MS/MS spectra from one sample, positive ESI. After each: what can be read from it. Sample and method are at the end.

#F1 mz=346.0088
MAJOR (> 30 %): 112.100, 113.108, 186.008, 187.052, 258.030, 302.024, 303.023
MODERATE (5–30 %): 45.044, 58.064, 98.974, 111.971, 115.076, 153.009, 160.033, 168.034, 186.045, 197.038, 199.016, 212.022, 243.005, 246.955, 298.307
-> Small ions: 115.076 C6H11O2+, 113.108 C6H13N2+, 58.064 C3H8N+. No confident formula. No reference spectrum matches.

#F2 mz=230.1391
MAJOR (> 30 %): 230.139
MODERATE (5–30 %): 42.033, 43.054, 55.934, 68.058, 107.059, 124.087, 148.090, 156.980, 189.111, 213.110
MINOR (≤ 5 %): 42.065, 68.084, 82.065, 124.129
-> Ion formula probably C12H16N5+. The call may need more than this one scan.

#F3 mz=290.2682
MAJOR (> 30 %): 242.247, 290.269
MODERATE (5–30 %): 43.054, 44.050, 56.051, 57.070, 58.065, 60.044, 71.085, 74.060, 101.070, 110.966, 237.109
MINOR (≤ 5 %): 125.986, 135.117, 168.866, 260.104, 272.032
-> Tentatively N,N-bis(2-hydroxyethyl)dodecan-1-amine oxide, CCCCCCCCCCCC[N+]([O-])(CCO)CCO or a related isomer (C16H35NO3, [M+H]+). Class: Organonitrogen compounds.
Ranked candidates for C16H35NO3 [M+H]+: N,N-bis(2-hydroxyethyl)dodecan-1-amine oxide, CCCCCCCCCCCC[N+]([O-])(CCO)CCO: 0.61 | none of these: 0.39

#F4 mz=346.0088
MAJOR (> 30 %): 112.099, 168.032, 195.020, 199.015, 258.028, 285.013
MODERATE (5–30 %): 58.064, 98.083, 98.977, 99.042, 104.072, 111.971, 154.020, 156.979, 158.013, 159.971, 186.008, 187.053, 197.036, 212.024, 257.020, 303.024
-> Small ions: 58.064 C3H8N+. No confident formula. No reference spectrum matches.

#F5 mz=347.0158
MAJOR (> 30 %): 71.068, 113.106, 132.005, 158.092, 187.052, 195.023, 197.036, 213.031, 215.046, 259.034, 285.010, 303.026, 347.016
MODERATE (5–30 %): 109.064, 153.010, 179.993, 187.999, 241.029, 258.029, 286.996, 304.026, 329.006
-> Mass differences fit CO2 to 303.026, C2H4O2 to 286.996. No confident formula. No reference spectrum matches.

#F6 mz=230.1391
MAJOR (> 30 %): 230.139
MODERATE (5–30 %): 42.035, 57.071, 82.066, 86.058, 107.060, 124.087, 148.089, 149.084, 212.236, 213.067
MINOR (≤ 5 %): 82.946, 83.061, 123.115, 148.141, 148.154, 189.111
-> Ion formula probably C12H16N5+. The call may need more than this one scan.

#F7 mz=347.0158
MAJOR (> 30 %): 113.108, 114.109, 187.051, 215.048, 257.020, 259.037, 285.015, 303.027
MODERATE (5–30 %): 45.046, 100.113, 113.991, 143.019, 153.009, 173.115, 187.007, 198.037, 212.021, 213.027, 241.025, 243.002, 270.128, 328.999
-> Mass differences fit CO2 to 303.027. Ion formula probably C12H7ClF3N4O3+.

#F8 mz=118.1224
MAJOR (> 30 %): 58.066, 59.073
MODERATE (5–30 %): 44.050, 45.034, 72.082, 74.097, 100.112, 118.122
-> Mass differences fit C2H6O to 72.082. Likely N,N-Diethylethanolamine, CCN(CC)CCO (C6H15NO, [M+H]+). Class: Organonitrogen compounds.
Ranked candidates for C6H15NO [M+H]+: N,N-Diethylethanolamine, CCN(CC)CCO: 0.80 | none of these: 0.20

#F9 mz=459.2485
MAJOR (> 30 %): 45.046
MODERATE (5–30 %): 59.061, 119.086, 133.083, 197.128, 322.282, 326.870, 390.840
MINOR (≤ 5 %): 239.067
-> Small ions: 119.086 C9H11+, 59.061 C2H7N2+. No confident formula. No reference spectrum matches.

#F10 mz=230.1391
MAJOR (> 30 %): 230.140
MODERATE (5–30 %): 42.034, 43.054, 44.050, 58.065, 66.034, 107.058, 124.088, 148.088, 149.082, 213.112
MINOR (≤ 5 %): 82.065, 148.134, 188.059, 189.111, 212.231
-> Mass differences fit NH3 to 213.112. Fragments: 124.088 C6H10N3+, 44.050 C2H6N+. Ion formula probably C12H16N5+.

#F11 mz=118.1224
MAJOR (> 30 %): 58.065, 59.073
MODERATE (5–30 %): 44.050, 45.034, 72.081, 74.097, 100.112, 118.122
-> Mass differences fit H2O to 100.112, C2H6O to 72.081. Assigned ions: 72.081 C4H10N+, 58.065 C3H8N+, 44.050 C2H6N+. Likely N,N-Diethylethanolamine, CCN(CC)CCO (C6H15NO, [M+H]+). Class: Organonitrogen compounds.
Ranked candidates for C6H15NO [M+H]+: N,N-Diethylethanolamine, CCN(CC)CCO: 0.80 | none of these: 0.20

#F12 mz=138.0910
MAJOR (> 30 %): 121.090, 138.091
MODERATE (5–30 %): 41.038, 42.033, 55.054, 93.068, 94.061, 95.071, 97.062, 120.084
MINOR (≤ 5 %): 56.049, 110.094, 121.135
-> Composition C8H12NO+; not identified further. A better scan would help confirm this.

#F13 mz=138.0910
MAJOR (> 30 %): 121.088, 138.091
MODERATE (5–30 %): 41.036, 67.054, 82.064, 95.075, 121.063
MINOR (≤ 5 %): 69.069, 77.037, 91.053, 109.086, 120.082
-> Composition C8H12NO+; not identified further. A better scan would help confirm this.
Ranked candidates: 2,4,6-Trimethylpyridine 1-oxide, Cc1cc(C)[n+]([O-])c(C)c1 as [M+H]+: 0.15 | 1-hydroxy-3,4,5-trimethylpyridin-1-ium, Cc1c[n+](O)cc(C)c1C as [M]+: 0.08 | 1-hydroxy-2,3,4-trimethylpyridin-1-ium, Cc1cc[n+](O)c(C)c1C as [M]+: 0.08 | 1-hydroxy-2,3,6-trimethylpyridin-1-ium, Cc1ccc(C)[n+](O)c1C as [M]+: 0.08 | 2,4,5-trimethyl-1-oxidopyridin-1-ium, Cc1cc(C)[n+]([O-])cc1C as [M+H]+: 0.04 | none of these: 0.57

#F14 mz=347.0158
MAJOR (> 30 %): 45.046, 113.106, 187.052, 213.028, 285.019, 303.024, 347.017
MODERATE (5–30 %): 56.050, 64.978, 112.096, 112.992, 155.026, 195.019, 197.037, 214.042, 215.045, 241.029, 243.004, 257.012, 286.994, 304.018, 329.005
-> Mass differences fit H2O to 329.005, C2H4O2 to 286.994. Tentatively O=C(O)c1cnn(-c2nc3cc(OC(F)(F)F)c(Cl)cc3[nH]2)c1 (C12H6ClF3N4O3, [M+H]+).
Ranked candidates for C12H6ClF3N4O3 [M+H]+: O=C(O)c1cnn(-c2nc3cc(OC(F)(F)F)c(Cl)cc3[nH]2)c1: 0.60 | O=C(O)Oc1cnn(-c2nc3c(Cl)cc(C(F)(F)F)cc3[nH]2)c1: 0.03 | none of these: 0.37

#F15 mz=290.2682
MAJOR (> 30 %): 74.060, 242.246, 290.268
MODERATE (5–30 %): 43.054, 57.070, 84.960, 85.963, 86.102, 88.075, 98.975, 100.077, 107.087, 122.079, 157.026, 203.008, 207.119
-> Ion C16H36NO3+, likely [M+H]+ of C16H35NO3; structure open. A better scan would help confirm this.
Ranked candidates for C16H32O3 [M+NH4]+: hydroxyhexadecanoate, CCCCCCCCCCCCCCC(O)C(=O)O: 0.13 | 2-methoxyethyl tridecanoate, CCCCCCCCCCCCC(=O)OCCOC: 0.03 | none of these: 0.84

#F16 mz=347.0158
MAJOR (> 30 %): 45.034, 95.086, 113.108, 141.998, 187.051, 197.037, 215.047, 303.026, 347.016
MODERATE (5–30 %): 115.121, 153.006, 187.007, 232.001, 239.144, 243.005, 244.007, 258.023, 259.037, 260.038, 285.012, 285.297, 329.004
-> Mass differences fit CO2 to 303.026. [M+H]+ of C12H6ClF3N4O3; probably O=C(O)c1cnn(-c2nc3cc(OC(F)(F)F)c(Cl)cc3[nH]2)c1 or a near isomer. A better scan would help confirm this.
Ranked candidates for C12H6ClF3N4O3 [M+H]+: O=C(O)c1cnn(-c2nc3cc(OC(F)(F)F)c(Cl)cc3[nH]2)c1: 0.27 | none of these: 0.73

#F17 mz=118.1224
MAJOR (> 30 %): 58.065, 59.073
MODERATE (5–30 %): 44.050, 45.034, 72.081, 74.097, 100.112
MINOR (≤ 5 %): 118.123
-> Mass differences fit H2O to 100.112, C2H6O to 72.081. Peaks explained: 100.112 C6H14N+, 72.081 C4H10N+, 58.065 C3H8N+, 44.050 C2H6N+. Likely N,N-Diethylethanolamine, CCN(CC)CCO (C6H15NO, [M+H]+). Class: Organonitrogen compounds.
Ranked candidates for C6H15NO [M+H]+: N,N-Diethylethanolamine, CCN(CC)CCO: 0.80 | none of these: 0.20

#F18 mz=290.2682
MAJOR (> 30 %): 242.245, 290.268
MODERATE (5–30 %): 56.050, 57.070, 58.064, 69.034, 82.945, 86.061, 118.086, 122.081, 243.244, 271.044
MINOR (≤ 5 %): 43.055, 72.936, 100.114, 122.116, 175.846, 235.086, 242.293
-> Ion formula probably C16H36NO3+. The call may need more than this one scan.

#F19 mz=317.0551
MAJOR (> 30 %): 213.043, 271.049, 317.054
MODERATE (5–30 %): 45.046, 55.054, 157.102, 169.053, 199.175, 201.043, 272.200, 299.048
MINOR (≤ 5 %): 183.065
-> Mass differences fit CH2O2 to 271.049. Small ions: 55.054 C4H7+. Tentative formulas, best first: C12H15Cl2N4O2+ 0.25; C13H14N2NaO4S+ 0.12. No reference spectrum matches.

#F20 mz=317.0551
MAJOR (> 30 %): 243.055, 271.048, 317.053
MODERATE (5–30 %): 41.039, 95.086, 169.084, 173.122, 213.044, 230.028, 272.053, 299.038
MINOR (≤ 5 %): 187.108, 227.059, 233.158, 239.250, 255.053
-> Mass differences fit CH2O2 to 271.048, C2H2O3 to 243.055. Small ions: 95.086 C7H11+, 41.039 C3H5+. Tentative formulas, best first: C10H13N4O6S+ 0.24. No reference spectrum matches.

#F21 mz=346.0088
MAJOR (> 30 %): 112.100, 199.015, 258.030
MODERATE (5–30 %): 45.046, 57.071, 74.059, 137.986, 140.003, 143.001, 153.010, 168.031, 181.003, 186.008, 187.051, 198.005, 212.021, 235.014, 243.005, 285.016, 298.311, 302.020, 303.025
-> Mass differences fit CO2 to 302.020. Small ions: 74.059 C3H8NO+, 57.071 C4H9+. No confident formula. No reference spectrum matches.

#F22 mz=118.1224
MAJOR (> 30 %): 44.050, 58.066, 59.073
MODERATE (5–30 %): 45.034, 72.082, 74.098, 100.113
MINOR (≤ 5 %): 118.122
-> Mass differences fit C2H6O to 72.082. Peaks explained: 58.066 C3H8N+, 44.050 C2H6N+. Likely N,N-Diethylethanolamine, CCN(CC)CCO (C6H15NO, [M+H]+).
Ranked candidates for C6H15NO [M+H]+: N,N-Diethylethanolamine, CCN(CC)CCO: 0.80 | none of these: 0.20

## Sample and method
Source: Homo sapiens
Instrument: 6545 Q-TOF LC/MS
Dataset: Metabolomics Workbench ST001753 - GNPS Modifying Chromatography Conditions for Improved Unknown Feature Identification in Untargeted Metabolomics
